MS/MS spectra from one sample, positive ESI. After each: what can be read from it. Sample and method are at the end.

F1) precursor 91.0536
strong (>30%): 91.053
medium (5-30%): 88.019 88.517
Tentative composition C7H7+. Possibly formed in the source. Retention 160 s.

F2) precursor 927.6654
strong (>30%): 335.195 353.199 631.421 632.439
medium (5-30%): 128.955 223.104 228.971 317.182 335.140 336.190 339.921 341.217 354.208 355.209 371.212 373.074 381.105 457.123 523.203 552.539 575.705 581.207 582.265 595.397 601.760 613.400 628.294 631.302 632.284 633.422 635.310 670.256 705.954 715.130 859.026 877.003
Tentative composition C54H91N2O10+. This ion alone may not settle the call. Retention 348 s.
Assigned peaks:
- 335.195 C18H27N2O4+
- 341.217 C15H33O8+
- 354.208 C22H28NO3+
- 371.212 C25H27N2O+
- 552.539 C35H70NO3+
- 632.439 C33H62NO10+

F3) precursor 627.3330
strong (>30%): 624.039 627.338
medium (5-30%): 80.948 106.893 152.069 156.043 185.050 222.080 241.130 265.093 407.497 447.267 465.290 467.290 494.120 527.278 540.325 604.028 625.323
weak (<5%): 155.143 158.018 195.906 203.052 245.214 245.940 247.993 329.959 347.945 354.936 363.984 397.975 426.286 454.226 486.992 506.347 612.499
The ion is C30H52NaO12+. This scan alone may not settle the call. Retention 339 s.

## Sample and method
Organism or sample type: Homo sapiens
MS platform: impact
Study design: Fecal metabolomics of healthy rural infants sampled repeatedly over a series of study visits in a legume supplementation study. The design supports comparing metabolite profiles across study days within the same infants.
Extract: ethanol-water (9:1)
Time: day 24
Material: feces
Clinical group: healthy
Method: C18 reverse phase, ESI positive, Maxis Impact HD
Dataset: Malawi Legume Study
Accession: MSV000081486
